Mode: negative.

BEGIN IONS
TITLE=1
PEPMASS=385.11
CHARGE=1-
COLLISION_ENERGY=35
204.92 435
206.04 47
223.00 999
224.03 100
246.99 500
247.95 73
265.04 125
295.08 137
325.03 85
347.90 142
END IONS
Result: Tentative composition C17H21O10-. This spectrum alone may not be enough to confirm it. Retention 22.5 min.

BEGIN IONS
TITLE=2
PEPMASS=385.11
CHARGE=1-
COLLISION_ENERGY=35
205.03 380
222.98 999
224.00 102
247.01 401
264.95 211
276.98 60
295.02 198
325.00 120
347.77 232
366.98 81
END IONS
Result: Tentative composition C17H21O10-. This spectrum alone may not be enough to confirm it. Retention 22.5 min.

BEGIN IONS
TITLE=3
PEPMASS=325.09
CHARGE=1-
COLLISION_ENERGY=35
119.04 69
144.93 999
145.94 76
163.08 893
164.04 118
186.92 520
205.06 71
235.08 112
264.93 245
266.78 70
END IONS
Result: Tentative composition C15H17O8-. This spectrum alone may not be enough to confirm it. Retention 21.5 min.

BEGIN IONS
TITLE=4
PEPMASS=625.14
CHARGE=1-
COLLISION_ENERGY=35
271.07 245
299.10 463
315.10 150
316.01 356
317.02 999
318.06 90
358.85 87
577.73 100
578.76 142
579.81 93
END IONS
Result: Tentative composition C27H29O17-. This spectrum alone may not be enough to confirm it. Retention 22.8 min.

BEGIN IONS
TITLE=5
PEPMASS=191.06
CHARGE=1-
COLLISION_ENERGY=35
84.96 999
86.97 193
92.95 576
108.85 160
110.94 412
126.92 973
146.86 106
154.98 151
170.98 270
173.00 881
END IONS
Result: Tentative composition C7H11O6-. This spectrum alone may not be enough to confirm it. Retention 20.6 min.

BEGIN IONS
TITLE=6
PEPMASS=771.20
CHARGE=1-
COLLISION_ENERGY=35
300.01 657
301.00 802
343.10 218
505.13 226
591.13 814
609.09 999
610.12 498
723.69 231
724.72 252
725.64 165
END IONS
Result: Tentative composition C33H39O21-. This spectrum alone may not be enough to confirm it. Retention 23.3 min.

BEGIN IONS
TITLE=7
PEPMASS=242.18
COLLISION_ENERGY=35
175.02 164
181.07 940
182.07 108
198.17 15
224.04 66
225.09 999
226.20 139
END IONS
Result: Tentative composition C13H24NO3-. This spectrum alone may not be enough to confirm it. Retention 51.1 min.

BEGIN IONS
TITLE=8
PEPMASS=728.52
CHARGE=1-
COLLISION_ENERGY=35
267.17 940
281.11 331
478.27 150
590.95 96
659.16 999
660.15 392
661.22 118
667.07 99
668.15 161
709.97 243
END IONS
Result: Tentative composition C40H75NO8P-. This spectrum alone may not be enough to confirm it. Retention 58.3 min.

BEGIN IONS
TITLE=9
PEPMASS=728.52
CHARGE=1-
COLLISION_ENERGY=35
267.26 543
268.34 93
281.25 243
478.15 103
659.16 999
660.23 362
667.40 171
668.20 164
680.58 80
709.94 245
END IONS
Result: Tentative composition C40H75NO8P-. This spectrum alone may not be enough to confirm it. Retention 57.8 min.

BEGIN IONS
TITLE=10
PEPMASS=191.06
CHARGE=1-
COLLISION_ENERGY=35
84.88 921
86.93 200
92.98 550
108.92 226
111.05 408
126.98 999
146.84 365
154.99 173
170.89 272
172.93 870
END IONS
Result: Tentative composition C7H11O6-. This spectrum alone may not be enough to confirm it. Retention 20.7 min.

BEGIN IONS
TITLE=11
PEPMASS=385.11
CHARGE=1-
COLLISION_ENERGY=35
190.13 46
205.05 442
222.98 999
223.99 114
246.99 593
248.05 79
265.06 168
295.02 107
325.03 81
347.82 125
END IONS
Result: Tentative composition C17H21O10-. This spectrum alone may not be enough to confirm it. Retention 22.3 min.

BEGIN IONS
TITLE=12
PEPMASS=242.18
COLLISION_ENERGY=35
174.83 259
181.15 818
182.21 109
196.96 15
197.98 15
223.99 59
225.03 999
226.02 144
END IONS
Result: Tentative composition C13H24NO3-. This spectrum alone may not be enough to confirm it. Retention 51.2 min.

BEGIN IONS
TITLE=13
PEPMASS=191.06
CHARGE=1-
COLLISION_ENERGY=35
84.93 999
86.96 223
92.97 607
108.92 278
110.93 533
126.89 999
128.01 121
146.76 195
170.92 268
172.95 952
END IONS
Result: Tentative composition C7H11O6-. This spectrum alone may not be enough to confirm it. Retention 20.4 min.

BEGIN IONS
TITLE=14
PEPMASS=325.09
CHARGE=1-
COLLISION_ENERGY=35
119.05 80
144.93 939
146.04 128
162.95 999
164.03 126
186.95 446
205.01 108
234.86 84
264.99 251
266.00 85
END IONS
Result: Tentative composition C15H17O8-. This spectrum alone may not be enough to confirm it. Retention 21.4 min.

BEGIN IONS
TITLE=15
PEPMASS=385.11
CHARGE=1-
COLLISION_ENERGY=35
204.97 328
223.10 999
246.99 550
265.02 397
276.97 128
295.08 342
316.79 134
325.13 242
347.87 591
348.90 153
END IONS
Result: Tentative composition C17H21O10-. This spectrum alone may not be enough to confirm it. Retention 22.6 min.

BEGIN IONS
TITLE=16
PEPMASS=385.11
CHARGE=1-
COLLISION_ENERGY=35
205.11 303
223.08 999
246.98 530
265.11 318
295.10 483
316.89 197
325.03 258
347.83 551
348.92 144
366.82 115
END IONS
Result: Tentative composition C17H21O10-. This spectrum alone may not be enough to confirm it. Retention 22.7 min.

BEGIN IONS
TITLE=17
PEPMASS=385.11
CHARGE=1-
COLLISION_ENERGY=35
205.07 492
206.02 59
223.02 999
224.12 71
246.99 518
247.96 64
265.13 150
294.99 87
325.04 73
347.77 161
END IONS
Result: Tentative composition C17H21O10-. This spectrum alone may not be enough to confirm it. Retention 22.3 min.

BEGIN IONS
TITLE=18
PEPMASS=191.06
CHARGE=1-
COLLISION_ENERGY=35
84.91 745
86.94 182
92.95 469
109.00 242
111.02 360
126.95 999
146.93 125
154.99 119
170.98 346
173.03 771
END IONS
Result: Tentative composition C7H11O6-. This spectrum alone may not be enough to confirm it. Retention 20.7 min.

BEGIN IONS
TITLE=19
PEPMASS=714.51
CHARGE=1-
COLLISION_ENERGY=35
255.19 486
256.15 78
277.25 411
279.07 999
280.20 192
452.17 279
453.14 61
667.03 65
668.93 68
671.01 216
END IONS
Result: Tentative composition C39H73NO8P-. This spectrum alone may not be enough to confirm it. Retention 57.5 min.

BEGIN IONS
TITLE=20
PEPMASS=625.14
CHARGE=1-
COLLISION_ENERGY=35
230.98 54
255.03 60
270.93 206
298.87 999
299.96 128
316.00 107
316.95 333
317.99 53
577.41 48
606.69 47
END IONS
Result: Tentative composition C27H29O17-. This spectrum alone may not be enough to confirm it. Retention 23.3 min.

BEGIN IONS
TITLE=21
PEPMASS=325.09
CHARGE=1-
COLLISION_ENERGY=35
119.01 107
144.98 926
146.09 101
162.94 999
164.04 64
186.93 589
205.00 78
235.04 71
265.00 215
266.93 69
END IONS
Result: Tentative composition C15H17O8-. This spectrum alone may not be enough to confirm it. Retention 21.3 min.

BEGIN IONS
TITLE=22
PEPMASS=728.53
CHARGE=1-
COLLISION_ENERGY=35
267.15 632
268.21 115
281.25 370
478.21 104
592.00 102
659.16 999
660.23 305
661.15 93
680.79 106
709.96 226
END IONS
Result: Tentative composition C40H75NO8P-. This spectrum alone may not be enough to confirm it. Retention 58.1 min.

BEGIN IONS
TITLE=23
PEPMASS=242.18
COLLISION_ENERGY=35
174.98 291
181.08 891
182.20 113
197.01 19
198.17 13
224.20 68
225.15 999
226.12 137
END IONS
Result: Tentative composition C13H24NO3-. This spectrum alone may not be enough to confirm it. Retention 50.9 min.

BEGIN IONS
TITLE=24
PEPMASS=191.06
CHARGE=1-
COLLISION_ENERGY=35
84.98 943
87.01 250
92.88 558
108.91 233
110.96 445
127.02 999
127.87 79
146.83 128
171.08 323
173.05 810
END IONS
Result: Tentative composition C7H11O6-. This spectrum alone may not be enough to confirm it. Retention 20.4 min.

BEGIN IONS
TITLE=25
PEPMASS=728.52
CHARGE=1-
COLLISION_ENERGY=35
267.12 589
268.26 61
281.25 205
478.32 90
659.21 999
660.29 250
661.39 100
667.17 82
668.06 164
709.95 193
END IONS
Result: Tentative composition C40H75NO8P-. This spectrum alone may not be enough to confirm it. Retention 57.7 min.

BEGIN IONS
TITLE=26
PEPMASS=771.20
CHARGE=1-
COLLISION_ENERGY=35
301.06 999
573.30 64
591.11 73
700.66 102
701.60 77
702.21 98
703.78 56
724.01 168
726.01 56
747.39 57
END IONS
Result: Tentative composition C33H39O21-. This spectrum alone may not be enough to confirm it. Retention 27.3 min.

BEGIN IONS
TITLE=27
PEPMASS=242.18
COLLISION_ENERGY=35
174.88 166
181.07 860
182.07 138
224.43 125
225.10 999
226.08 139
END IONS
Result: Tentative composition C13H24NO3-. This spectrum alone may not be enough to confirm it. Retention 51.0 min.

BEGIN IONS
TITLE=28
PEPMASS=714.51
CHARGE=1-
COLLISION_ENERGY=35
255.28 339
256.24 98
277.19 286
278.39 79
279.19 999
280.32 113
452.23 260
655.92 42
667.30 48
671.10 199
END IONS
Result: Tentative composition C39H73NO8P-. This spectrum alone may not be enough to confirm it. Estimated probability 0.63. Retention 57.6 min.

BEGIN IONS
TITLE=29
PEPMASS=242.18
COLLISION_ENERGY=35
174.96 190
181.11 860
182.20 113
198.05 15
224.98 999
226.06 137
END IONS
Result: Tentative composition C13H24NO3-. This spectrum alone may not be enough to confirm it. Retention 51.0 min.

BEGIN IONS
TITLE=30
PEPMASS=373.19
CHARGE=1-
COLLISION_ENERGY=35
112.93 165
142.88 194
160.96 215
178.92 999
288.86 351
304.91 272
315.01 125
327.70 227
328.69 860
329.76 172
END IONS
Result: Tentative composition C18H29O8-. This spectrum alone may not be enough to confirm it. Retention 29.2 min.

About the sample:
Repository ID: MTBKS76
